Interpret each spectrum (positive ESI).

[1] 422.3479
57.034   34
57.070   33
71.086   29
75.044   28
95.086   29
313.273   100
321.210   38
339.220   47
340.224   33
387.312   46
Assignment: [M+NH4]+ of C22H44O6; a weak lead is [3-(2,3-dihydroxypropoxy)-2-hydroxypropyl] hexadecanoate, CCCCCCCCCCCCCCCC(=O)OCC(O)COCC(O)CO or something close to it. Class: Glycerolipids. (p = 0.51). Retention 444 s.
Peak assignments: 57.034 C3H5O+ | 57.070 C4H9+ | 71.086 C5H11+ | 75.044 C3H7O2+ | 95.086 C7H11+ | 313.273 C19H37O3+ | 387.312 C22H43O5+
Possible structures for C22H44O6 [M+NH4]+ (probability): [3-(2,3-dihydroxypropoxy)-2-hydroxypropyl] hexadecanoate, CCCCCCCCCCCCCCCC(=O)OCC(O)COCC(O)CO (35%) | [2-(2,3-dihydroxypropoxy)-3-hydroxypropyl] hexadecanoate, CCCCCCCCCCCCCCCC(=O)OCC(CO)OCC(O)CO (8%) | something else (57%)

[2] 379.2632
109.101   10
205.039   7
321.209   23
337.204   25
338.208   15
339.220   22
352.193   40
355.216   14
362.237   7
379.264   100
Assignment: Losses from the precursor: NH3 to 362.237. Fragments with one fitting formula: 109.101 C8H13+. No confident formula. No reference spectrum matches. Retention 444 s.

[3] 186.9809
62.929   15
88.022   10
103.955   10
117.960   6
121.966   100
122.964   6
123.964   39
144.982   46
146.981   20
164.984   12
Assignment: Likely inorganic or metal-containing ion. (p = 0.80). Retention 447 s.

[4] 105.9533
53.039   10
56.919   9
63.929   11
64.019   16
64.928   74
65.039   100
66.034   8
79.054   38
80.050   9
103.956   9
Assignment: Likely inorganic or metal-containing ion. A better scan would help confirm this. (p = 0.62). Retention 445 s.

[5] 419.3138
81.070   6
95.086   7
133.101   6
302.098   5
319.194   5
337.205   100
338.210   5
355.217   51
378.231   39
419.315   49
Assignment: Tentative composition C24H44NaO4+. Another ion of the same compound would help confirm this. Much of the strong signal is not assigned to this ion. Retention 446 s.

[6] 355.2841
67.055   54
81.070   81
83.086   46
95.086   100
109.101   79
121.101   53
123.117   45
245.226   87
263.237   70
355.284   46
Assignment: C21H39O4+; most likely C21H38O4 as [M+H]+. No structure assigned. (p = 0.96). Retention 448 s.
Peak assignments: 67.055 C5H7+ | 81.070 C6H9+ | 83.086 C6H11+ | 95.086 C7H11+ | 109.101 C8H13+ | 121.101 C9H13+ | 123.117 C9H15+ | 245.226 C18H29+ | 263.237 C18H31O+ | 355.284 precursor

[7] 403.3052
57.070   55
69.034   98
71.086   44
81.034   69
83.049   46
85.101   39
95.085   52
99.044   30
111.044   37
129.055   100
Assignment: [M+H]+ of C22H42O6; a weak lead is Span 40, CCCCCCCCCCCCCCCC(=O)OCC(O)C1OCC(O)C1O or something close to it. Class: Fatty Acyls. (p = 0.66). Retention 444 s.
Peak assignments: 57.070 C4H9+ | 69.034 C4H5O+ | 71.086 C5H11+ | 81.034 C5H5O+ | 83.049 C5H7O+ | 85.101 C6H13+ | 95.085 C7H11+ | 99.044 C5H7O2+ | 111.044 C6H7O2+ | 129.055 C6H9O3+
Possible structures (probability): Span 40, CCCCCCCCCCCCCCCC(=O)OCC(O)C1OCC(O)C1O as [M+H]+ (66%) | CCCCCCCCCCCCCCCC(=O)OC(C(O)CO)C(O)C(O)CO as [M+H-H2O]+ (7%) | CCCCCCCCCCCCCCCC(=O)OC(CO)C(O)C(O)C(O)CO as [M+H-H2O]+ (6%) | 2,3,4,5,6-pentahydroxyhexyl hexadecanoate, CCCCCCCCCCCCCCCC(=O)OCC(O)C(O)C(O)C(O)CO as [M+H-H2O]+ (5%) | CCCCCCCCCCCCCCCC(=O)OC(CO)C1OCC(O)C1O as [M+H]+ (4%) | something else (12%)

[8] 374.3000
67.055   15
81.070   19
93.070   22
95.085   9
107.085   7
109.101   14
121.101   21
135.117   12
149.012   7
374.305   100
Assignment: Fragments with one fitting formula: 135.117 C10H15+, 121.101 C9H13+, 109.101 C8H13+, 107.085 C8H11+, 95.085 C7H11+, 93.070 C7H9+, 81.070 C6H9+, 67.055 C5H7+. No confident formula. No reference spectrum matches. Retention 447 s.

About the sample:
Organism: Mus musculus
Instrument: Q Exactive
Material: serum
Extract: methanol-water (4:1)
Treatment: sleep deprivation
Strain: C57BL/6N
Method: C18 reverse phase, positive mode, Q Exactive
Title: ONR Primary - plasma
